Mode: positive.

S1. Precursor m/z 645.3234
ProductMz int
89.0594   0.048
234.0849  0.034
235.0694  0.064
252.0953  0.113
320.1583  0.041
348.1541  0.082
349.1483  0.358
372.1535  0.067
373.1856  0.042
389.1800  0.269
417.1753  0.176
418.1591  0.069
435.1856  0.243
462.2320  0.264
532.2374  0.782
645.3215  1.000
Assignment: Likely formula C29H46N6O9 ([M+Na]+, ion C29H46N6NaO9+). Estimated probability 0.78. tR 358 s.
Annotated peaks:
  645.3215: precursor
  532.2374: C23H35N5NaO8+
  462.2320: C20H33N5NaO6+
  435.1856: C18H28N4NaO7+
  418.1591: C18H25N3NaO7+
  372.1535: C17H23N3NaO5+
  320.1583: C14H23N3NaO4+
  252.0953: C9H15N3NaO4+
  234.0849: C9H13N3NaO3+
  89.0594: C4H9O2+

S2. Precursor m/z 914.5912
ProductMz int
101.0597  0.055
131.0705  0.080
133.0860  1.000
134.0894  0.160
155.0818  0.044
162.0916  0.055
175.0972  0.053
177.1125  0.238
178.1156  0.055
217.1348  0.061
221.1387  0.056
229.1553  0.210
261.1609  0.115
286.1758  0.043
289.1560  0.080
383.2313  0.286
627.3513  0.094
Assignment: Ion formula probably C41H88NO20+. Likely class: Organooxygen compounds. Estimated probability 0.77. tR 359 s.
Annotated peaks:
  383.2313: C20H33NO6+•
  221.1387: C10H21O5+
  177.1125: C8H17O4+
  175.0972: C8H15O4+
  162.0916: C10H12NO+
  131.0705: C6H11O3+
  101.0597: C5H9O2+

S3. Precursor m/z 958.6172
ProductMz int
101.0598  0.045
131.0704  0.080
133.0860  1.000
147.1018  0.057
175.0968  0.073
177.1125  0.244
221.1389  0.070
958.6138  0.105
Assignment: Low-mass fragments fit 147.1018 C7H15O3+, 131.0704 C6H11O3+. tR 359 s.

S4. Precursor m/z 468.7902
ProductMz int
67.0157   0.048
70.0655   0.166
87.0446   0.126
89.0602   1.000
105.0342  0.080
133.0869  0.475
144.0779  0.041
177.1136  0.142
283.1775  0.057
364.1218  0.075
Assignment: Low-mass fragments fit 89.0602 C4H9O2+, 87.0446 C4H7O2+, 70.0655 C4H8N+. tR 359 s.

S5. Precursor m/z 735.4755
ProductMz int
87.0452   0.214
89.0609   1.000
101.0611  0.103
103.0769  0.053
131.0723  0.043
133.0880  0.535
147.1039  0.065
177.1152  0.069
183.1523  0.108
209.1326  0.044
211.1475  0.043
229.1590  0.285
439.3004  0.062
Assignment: Ion formula probably C34H71O16+. This ion alone may not settle the call. tR 359 s.

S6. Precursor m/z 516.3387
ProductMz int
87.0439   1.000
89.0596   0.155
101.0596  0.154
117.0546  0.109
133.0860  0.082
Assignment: Ranked ion formulas (unconfirmed): C23H50NO11+ 0.65. Top candidate: [M+NH4]+ of C23H46O11. If C23H50NO11+: assigned ions: 117.0546 C5H9O3+, 101.0596 C5H9O2+, 89.0596 C4H9O2+, 87.0439 C4H7O2+. tR 360 s.

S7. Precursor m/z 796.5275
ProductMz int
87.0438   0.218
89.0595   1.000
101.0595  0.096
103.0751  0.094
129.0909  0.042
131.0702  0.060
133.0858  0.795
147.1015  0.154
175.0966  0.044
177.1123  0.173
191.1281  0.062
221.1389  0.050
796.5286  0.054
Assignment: Likely formula C36H74O17 ([M+NH4]+, ion C36H78NO17+). Estimated probability 0.77. tR 361 s.
Annotated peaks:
  796.5286: precursor
  221.1389: C10H21O5+
  191.1281: C9H19O4+
  177.1123: C8H17O4+
  175.0966: C8H15O4+
  147.1015: C7H15O3+
  131.0702: C6H11O3+
  129.0909: C7H13O2+
  103.0751: C5H11O2+
  101.0595: C5H9O2+
  89.0595: C4H9O2+
  87.0438: C4H7O2+

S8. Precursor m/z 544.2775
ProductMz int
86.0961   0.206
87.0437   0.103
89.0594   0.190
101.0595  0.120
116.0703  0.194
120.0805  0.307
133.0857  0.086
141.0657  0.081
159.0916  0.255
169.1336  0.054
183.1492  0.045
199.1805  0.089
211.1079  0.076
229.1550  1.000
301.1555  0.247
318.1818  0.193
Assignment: Ion formula probably C27H38N5O7+. Estimated probability 0.53. tR 361 s.
Annotated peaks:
  318.1818: C17H24N3O3+
  301.1555: C17H21N2O3+
  229.1550: C11H21N2O3+
  211.1079: C10H15N2O3+
  199.1805: C11H23N2O+
  183.1492: C10H19N2O+
  169.1336: C9H17N2O+
  159.0916: C10H11N2+
  141.0657: C6H9N2O2+
  120.0805: C8H10N+
  116.0703: C5H10NO2+
  101.0595: C5H9O2+
  87.0437: C4H7O2+
  86.0961: C5H12N+

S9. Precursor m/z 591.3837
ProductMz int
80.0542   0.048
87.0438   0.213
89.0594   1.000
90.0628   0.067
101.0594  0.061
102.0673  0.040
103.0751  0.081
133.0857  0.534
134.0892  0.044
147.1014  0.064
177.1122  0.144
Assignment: Low-mass fragments fit 147.1014 C7H15O3+, 89.0594 C4H9O2+, 87.0438 C4H7O2+. tR 361 s.

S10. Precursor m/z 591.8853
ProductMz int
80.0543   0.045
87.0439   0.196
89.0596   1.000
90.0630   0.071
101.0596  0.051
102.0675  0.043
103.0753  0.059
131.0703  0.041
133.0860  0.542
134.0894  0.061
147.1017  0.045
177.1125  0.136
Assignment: Low-mass fragments fit 103.0753 C5H11O2+, 101.0596 C5H9O2+, 89.0596 C4H9O2+, 87.0439 C4H7O2+. tR 361 s.

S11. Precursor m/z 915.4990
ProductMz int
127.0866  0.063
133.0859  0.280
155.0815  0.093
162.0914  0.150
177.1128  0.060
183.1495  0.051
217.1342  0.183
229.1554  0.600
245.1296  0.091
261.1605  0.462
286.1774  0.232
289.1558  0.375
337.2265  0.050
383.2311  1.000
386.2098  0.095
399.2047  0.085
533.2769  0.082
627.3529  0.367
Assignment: Likely formula C48H66N8O10 ([M+H]+, ion C48H67N8O10+). Estimated probability 0.73. tR 362 s.
Annotated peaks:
  386.2098: C22H24N7+
  383.2311: C19H27N8O+
  289.1558: C16H21N2O3+
  261.1605: C15H21N2O2+
  245.1296: C14H17N2O2+
  229.1554: C11H21N2O3+
  217.1342: C13H17N2O+
  183.1495: C10H19N2O+
  162.0914: C10H12NO+
  155.0815: C7H11N2O2+
  127.0866: C6H11N2O+

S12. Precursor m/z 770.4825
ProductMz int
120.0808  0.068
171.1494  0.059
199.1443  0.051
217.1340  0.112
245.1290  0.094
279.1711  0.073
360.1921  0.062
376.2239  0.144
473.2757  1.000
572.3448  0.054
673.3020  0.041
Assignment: Likely formula C40H63N7O8 ([M+H]+, ion C40H64N7O8+). Estimated probability 0.75. tR 364 s.
Annotated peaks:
  572.3448: C30H46N5O6+
  473.2757: C25H37N4O5+
  279.1711: C15H23N2O3+
  245.1290: C14H17N2O2+
  217.1340: C13H17N2O+
  199.1443: C10H19N2O2+
  171.1494: C9H19N2O+
  120.0808: C8H10N+
Chance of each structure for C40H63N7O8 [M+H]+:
  CC(C)CC(NC(=O)C(Cc1ccccc1)NC(=O)C1CCCN1C(=O)C1CCCN1C(=O)C(NC(=O)C(NC(=O)C(N)C(C)C)C(C)C)C(C)C)C(=O)O (in silico): 0.14
  not listed: 0.86

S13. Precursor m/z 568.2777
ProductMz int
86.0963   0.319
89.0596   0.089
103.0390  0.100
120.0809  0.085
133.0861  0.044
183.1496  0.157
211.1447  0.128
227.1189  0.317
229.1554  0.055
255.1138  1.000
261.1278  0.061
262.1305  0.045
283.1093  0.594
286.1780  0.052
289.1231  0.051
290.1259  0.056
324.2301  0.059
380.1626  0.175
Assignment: Ion formula probably C29H38N5O7+. This spectrum alone may not be enough to confirm it. Estimated probability 0.60. tR 364 s.
Annotated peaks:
  380.1626: C23H24O5+•
  289.1231: C20H17O2+
  283.1093: C19H13N3+•
  262.1305: C12H16N5O2+
  261.1278: C19H17O+
  255.1138: C15H15N2O2+
  229.1554: C11H21N2O3+
  227.1189: C14H15N2O+
  211.1447: C11H19N2O2+
  183.1496: C10H19N2O+
  120.0809: C8H10N+
  103.0390: C4H7O3+
  86.0963: C5H12N+
Chance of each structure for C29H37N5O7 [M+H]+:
  O=C1CCC(C(=O)N2CCCC2C(=O)NC(Cc2ccccc2)C(=O)N2CCCC2C(=O)N2CCCC2C(=O)O)N1 (in silico): 0.11
  not listed: 0.89

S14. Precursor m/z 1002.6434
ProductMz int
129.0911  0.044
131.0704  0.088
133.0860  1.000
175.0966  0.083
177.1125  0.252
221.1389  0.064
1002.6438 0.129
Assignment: Low-mass fragments fit 131.0704 C6H11O3+. tR 364 s.

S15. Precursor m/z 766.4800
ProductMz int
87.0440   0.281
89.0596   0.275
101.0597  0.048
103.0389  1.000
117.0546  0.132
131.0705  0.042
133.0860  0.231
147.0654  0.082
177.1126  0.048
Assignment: Tentatively CC(C)(C)OC(=O)COCCOCCOCCOCCOCCOCCOCCOCCOCCOCCOCCOCCOCCOCCO (C34H68O17, [M+NH4]+). Estimated probability 0.52. tR 366 s.
Annotated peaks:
  177.1126: C8H17O4+
  147.0654: C6H11O4+
  131.0705: C6H11O3+
  117.0546: C5H9O3+
  103.0389: C4H7O3+
  101.0597: C5H9O2+
  89.0596: C4H9O2+
  87.0440: C4H7O2+
Chance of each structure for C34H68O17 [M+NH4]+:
  CC(C)(C)OC(=O)COCCOCCOCCOCCOCCOCCOCCOCCOCCOCCOCCOCCOCCOCCO: 0.52
  not listed: 0.48

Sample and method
Source: Escherichia coli
MS platform: Orbitrap ID-X
Preparation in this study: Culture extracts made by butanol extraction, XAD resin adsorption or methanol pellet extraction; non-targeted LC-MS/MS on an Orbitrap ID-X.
Extract: XAD resin
Method: Orbitrap ID-X LC-MS/MS
Project: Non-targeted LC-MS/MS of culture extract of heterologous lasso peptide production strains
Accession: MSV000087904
